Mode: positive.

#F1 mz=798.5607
184.074/0.734 = C5H15NO4P+; 780.554/1.000 = C44H79NO8P+ (H2O lost); 781.555/0.049; 798.563/0.223 = precursor
Which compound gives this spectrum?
Ion C44H81NO9P+, likely [M+H]+ of C44H80NO9P; structure open. Likely class: Glycerophospholipids. Confidence 0.87. Elutes at 565 s.

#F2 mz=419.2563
55.057/0.051; 67.057/0.081; 69.073/0.063; 81.070/0.131 = C6H9+; 83.088/0.089; 93.075/0.097;
95.087/0.122 = C7H11+; 98.986/0.234 = H4O4P+; 107.086/0.063 = C8H11+; 109.103/0.049; 111.079/0.075; 121.102/0.068 = C9H13+;
123.120/0.076; 135.118/0.137 = C10H15+; 155.012/1.000 = C3H8O5P+; 184.074/0.071; 247.240/0.179; 265.252/0.375 = C18H33O+ (C3H7O5P lost)
What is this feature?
[M+H]+ of C21H39O6P; a weak lead is CPA(18:1(9Z)/0:0), CCCCCCCCC=CCCCCCCCC(=O)OCC1COP(=O)(O)O1 or something close to it. Likely class: Glycerophospholipids. Confidence 0.50. Elutes at 517 s.

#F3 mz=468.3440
62.063/0.122; 71.087/0.048; 75.046/0.092 = C3H7O2+; 85.103/0.040 = C6H13+; 98.983/0.099 = H4O4P+; 155.011/0.067 = C3H8O5P+;
173.020/0.063 = C3H10O6P+; 294.319/0.067 = C20H40N+ (C3H11O6P lost); 296.325/0.082; 314.335/0.052; 327.328/0.273 = C21H43O2+ (C2H8NO4P lost); 407.295/0.094 = C21H44O5P+ (C2H7NO lost);
425.305/0.983 = C21H46O6P+ (C2H5N lost); 450.334/0.473 = C23H49NO5P+ (H2O lost); 468.346/1.000 = precursor
Which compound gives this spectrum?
Probably LPE O-18:0, C23H50NO6P, as [M+H]+. Confidence 0.72. Elutes at 554 s.

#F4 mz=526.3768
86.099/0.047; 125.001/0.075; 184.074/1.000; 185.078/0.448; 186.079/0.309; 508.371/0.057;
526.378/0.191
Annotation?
Tentative composition C26H55NO7P+. What was isolated is the M+2 isotope of that ion. Confidence 0.76. Elutes at 524 s.

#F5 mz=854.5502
184.074/0.599 = C5H15NO4P+; 802.541/0.050; 818.533/0.147 = C46H77NO9P+ (2 H2O lost); 836.545/0.553 = C46H79NO10P+ (H2O lost); 854.553/1.000 = precursor
Annotation?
Tentative composition C46H81NO11P+. Confidence 0.58. Elutes at 539 s.

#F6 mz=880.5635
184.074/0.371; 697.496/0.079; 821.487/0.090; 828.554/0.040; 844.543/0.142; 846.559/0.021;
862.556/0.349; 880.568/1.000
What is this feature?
Losses from the precursor: H2O to 862.556, 2 H2O to 844.543. Elutes at 547 s.

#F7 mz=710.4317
527.374/0.876; 651.368/1.000 = C33H57NaO9P+ (C3H9N lost); 710.442/0.842 = precursor
Best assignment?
Tentatively the lipid PC 28:3;O (C36H66NO9P, [M+Na]+). Confidence 0.79. Elutes at 546 s.

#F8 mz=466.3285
62.062/0.140; 69.072/0.043; 83.087/0.043 = C6H11+; 97.102/0.067 = C7H13+; 98.985/0.120 = H4O4P+; 142.026/0.042 = C2H9NO4P+;
155.011/0.101 = C3H8O5P+; 173.021/0.295 = C3H10O6P+; 292.299/0.050 = C20H38N+ (C3H11O6P lost); 293.305/0.039; 294.308/0.103; 307.301/0.048 = C21H39O+ (C2H10NO5P lost);
310.313/0.045 = C20H40NO+ (C3H9O5P lost); 312.317/0.089; 325.309/0.043 = C21H41O2+ (C2H8NO4P lost); 423.288/0.726 = C21H44O6P+ (C2H5N lost); 448.317/0.526 = C23H47NO5P+ (H2O lost); 466.329/1.000 = precursor
Identity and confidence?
Ion C23H49NO6P+, likely [M+H]+ of C23H48NO6P; structure open. Confidence 0.94. Elutes at 521 s.

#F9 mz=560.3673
104.109/0.122 = C5H14NO+; 146.982/0.050 = C2H5NaO4P+; 355.322/0.097 = C22H43O3+; 501.297/1.000 = C24H47NaO7P+ (C3H9N lost); 560.370/0.648 = precursor
Identity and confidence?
Ion C27H56NNaO7P+, likely [M+Na]+ of C27H56NO7P; structure open. Likely class: Glycerophospholipids. Confidence 0.97. Elutes at 550 s.

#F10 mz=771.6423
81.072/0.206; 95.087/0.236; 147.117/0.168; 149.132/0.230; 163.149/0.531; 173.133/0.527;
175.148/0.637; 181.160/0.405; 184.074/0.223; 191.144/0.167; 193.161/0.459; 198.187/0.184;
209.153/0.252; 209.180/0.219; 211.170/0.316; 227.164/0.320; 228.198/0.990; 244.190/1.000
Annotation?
Small ions: 163.149 C12H19+, 147.117 C11H15+, 95.087 C7H11+. Elutes at 543 s.

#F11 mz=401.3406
95.087/0.040 = C7H11+; 97.066/0.119 = C6H9O+; 121.066/0.053 = C8H9O+; 133.102/0.046 = C10H13+; 145.103/0.041 = C11H13+; 147.117/0.052 = C11H15+;
149.096/0.096 = C10H13O+; 157.102/0.042 = C12H13+; 159.117/0.064 = C12H15+; 177.127/0.225 = C12H17O+; 215.143/0.045 = C15H19O+ (C12H26O lost); 257.190/0.041 = C18H25O+ (C9H20O lost);
271.207/0.047 = C19H27O+ (C8H18O lost); 287.276/0.043 = C21H35+ (C6H10O2 lost); 325.288/0.044 = C24H37+ (C3H8O2 lost); 365.321/0.152 = C27H41+ (2 H2O lost); 383.332/0.673 = C27H43O+ (H2O lost); 401.343/1.000 = precursor
Annotation?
Tentatively 7-alpha-hydroxy-4-cholesten-3-one, CC(C)CCCC(C)C1CCC2C3C(O)CC4=CC(=O)CCC4(C)C3CCC12C (C27H44O2, [M+H]+). Likely class: Steroids and steroid derivatives. Confidence 0.50. Elutes at 557 s.
Chance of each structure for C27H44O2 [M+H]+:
7-alpha-hydroxy-4-cholesten-3-one, CC(C)CCCC(C)C1CCC2C3C(O)CC4=CC(=O)CCC4(C)C3CCC12C 50%
CC(C)CCCC(C)C1CC(O)C2C3CC=C4CC(=O)CCC4(C)C3CCC12C 7%
CC(C)CCCC(C)C1CCC2C3CCC4=CC(=O)CCC4(C)C3C(O)CC12C 5%
CC(C)CCCC(C)C1CCC2C3CC(O)C4=CC(=O)CCC4(C)C3CCC12C 5%
alfacalcidol, C=C1C(=CC=C2CCCC3(C)C2CCC3C(C)CCCC(C)C)CC(O)CC1O 4%
other 29%

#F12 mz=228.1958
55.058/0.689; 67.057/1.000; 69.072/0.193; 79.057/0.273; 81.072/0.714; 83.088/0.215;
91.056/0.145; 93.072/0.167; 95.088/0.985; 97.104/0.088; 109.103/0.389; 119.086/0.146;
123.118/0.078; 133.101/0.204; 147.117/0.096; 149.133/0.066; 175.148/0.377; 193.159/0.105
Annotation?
Tentative composition C13H26NO2+. This spectrum alone may not be enough to confirm it. Much of the strong signal is not assigned to this ion. Elutes at 541 s.

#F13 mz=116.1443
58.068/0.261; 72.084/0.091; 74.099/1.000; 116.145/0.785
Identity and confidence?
Tentative composition C7H18N+. Much of the strong signal is not assigned to this ion. Elutes at 543 s.

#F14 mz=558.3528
104.108/0.130 = C5H14NO+; 146.982/0.052 = C2H5NaO4P+; 353.306/0.069; 499.282/1.000 = C24H45NaO7P+ (C3H9N lost); 558.355/0.729 = precursor
Annotation?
Probably LPC 19:1, C27H54NO7P, as [M+Na]+. Confidence 0.84. Elutes at 519 s.

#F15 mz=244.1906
55.058/1.000; 57.073/0.139; 67.057/0.323; 69.073/0.537; 72.046/0.167 = C3H6NO+ (C10H20O2 lost); 79.056/0.367;
81.072/0.553; 83.088/0.552; 91.056/0.214 = C7H7+ (C6H19NO3 lost); 93.072/0.316 = C7H9+ (C6H17NO3 lost); 95.087/0.412 = C7H11+ (C6H15NO3 lost); 97.066/0.148 = C6H9O+ (C7H17NO2 lost);
97.103/0.437 = C7H13+ (C6H13NO3 lost); 107.087/0.307 = C8H11+ (C5H15NO3 lost); 121.102/0.380 = C9H13+ (C4H13NO3 lost); 163.149/0.632 = C12H19+ (CH7NO3 lost); 181.159/0.379 = C12H21O+ (CH5NO2 lost); 227.165/0.212 = C13H23O3+ (NH3 lost)
What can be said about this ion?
The ion is C13H26NO3+. Confidence 1.00. Elutes at 542 s.

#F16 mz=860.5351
184.074/0.036; 677.477/0.666; 801.469/0.573 = C43H71NaO10P+ (C3H9N lost); 860.542/1.000 = precursor
Annotation?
Probably PC 38:6;O2, C46H80NO10P, as [M+Na]+. Confidence 0.74. Elutes at 545 s.

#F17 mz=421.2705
57.072/0.041; 71.087/0.049; 95.087/0.086 = C7H11+; 98.986/0.165 = H4O4P+; 155.011/1.000 = C3H8O5P+; 267.270/0.127 = C18H35O+ (C3H7O5P lost);
421.270/0.123 = precursor
Best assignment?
Tentative composition C21H42O6P+. Confidence 0.74. Elutes at 553 s.
Chance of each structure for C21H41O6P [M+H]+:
CPA(18:0/0:0), CCCCCCCCCCCCCCCCCC(=O)OCC1COP(=O)(O)O1 41%
other 59%

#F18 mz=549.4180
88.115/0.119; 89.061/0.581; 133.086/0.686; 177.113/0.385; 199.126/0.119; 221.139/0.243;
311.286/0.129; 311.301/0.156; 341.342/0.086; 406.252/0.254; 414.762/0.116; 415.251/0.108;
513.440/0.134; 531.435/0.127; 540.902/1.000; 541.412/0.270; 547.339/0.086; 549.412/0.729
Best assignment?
Small ions: 89.061 C4H9O2+. Often a marker: 89.061 (polyethylene glycol unit); isomers are possible. Elutes at 567 s.

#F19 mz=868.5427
184.074/0.089; 685.482/0.765; 809.474/0.594 = C45H71NaO9P+ (C3H9N lost); 832.577/0.089; 850.584/0.108; 868.546/1.000 = precursor
Which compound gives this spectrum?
Probably PC 40:8;O, C48H80NO9P, as [M+Na]+. Confidence 0.71. Elutes at 563 s.

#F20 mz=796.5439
184.074/0.932 = C5H15NO4P+; 646.405/0.127 = C33H61NO9P+ (C11H18 lost); 778.540/0.966 = C44H77NO8P+ (H2O lost); 796.549/1.000 = precursor
Which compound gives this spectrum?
Ion C44H79NO9P+, likely [M+H]+ of C44H78NO9P; structure open. Confidence 0.75. Elutes at 554 s.

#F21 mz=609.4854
121.101/0.125 = C9H13+; 133.102/0.102 = C10H13+; 135.118/0.095 = C10H15+; 145.103/0.090 = C11H13+; 184.074/0.222; 189.130/0.083;
207.137/0.082 = C13H19O2+; 221.154/0.112 = C14H21O2+; 259.202/0.092; 269.231/0.122; 287.241/0.155; 305.249/1.000 = C20H33O2+;
355.071/0.193; 441.362/0.096; 524.392/0.085; 573.469/0.174 = C40H61O2+ (2 H2O lost); 591.480/0.220 = C40H63O3+ (H2O lost); 609.489/0.913 = precursor
What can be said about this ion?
Tentative composition C40H65O4+. Confidence 0.53. Elutes at 530 s.

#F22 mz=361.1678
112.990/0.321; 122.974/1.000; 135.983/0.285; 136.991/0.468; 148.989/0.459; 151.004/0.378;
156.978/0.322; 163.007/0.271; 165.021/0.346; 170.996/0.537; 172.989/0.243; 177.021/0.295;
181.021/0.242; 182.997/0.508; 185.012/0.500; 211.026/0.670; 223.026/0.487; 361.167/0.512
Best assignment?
Likely metal adduct ion. Confidence 0.51. Elutes at 528 s.

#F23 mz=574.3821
104.108/0.046 = C5H14NO+; 146.983/0.200 = C2H5NaO4P+; 369.338/0.322 = C23H45O3+; 515.313/1.000 = C25H49NaO7P+ (C3H9N lost); 574.386/0.903 = precursor
Annotation?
Ion C28H58NNaO7P+, likely [M+Na]+ of C28H58NO7P; structure open. Likely class: Glycerophospholipids. Confidence 0.81. Elutes at 557 s.

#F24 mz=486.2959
176.992/0.086 = C3H7NaO5P+; 425.241/0.129 = C21H39NaO5P+ (C2H7NO lost); 443.255/1.000 = C21H41NaO6P+ (C2H5N lost); 486.297/0.431 = precursor
Which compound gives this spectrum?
Probably LPE O-18:2, C23H46NO6P, as [M+Na]+. Confidence 0.89. Elutes at 520 s.

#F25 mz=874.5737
184.074/0.436 = C5H15NO4P+; 506.360/0.030 = C26H53NO6P+; 691.479/0.044; 815.464/0.041; 820.551/0.362 = C46H79NO9P+ (3 H2O lost); 838.558/0.112 = C46H81NO10P+ (2 H2O lost);
856.571/0.384 = C46H83NO11P+ (H2O lost); 874.578/1.000 = precursor
Which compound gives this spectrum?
Tentative composition C46H85NO12P+. Confidence 0.65. Elutes at 554 s.
Chance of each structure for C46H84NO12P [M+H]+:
CCC=CCC(O)C=CC1OC(O)CC(O)C1CC=CCCCC(=O)OC(COC(=O)CCCCCCCCCCCCCCCCC)COP(=O)([O-])OCC[N+](C)(C)C 22%
CCCCCCCCCCCCCCCCCC(=O)OCC(COP(=O)([O-])OCC[N+](C)(C)C)OC(=O)CCCC=CCC1C2CC(OO2)C1C=CC(CCCCC)OO 10%
CCCCCCC=CCCCCCCCCCC(=O)OC(COC(=O)CCCCC(=O)CC1C(O)CC(O)C1C=CC(O)CCCCC)COP(=O)([O-])OCC[N+](C)(C)C 7%
CCCCCCC=CCCCCCCCCCC(=O)OC(COC(=O)CCCC=CCC1C(O)CC(O)OC1C=CC(O)CCCCC)COP(=O)([O-])OCC[N+](C)(C)C 3%
other 58%

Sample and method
Species: Homo sapiens
Instrument: Q-Tof Premier
Study design: Serum metabolomics of human samples analysed by LC-MS on a Q-Tof Premier.
This injection: material: serum; method: Q-Tof Premier
Dataset: serum metabolomics
Accession: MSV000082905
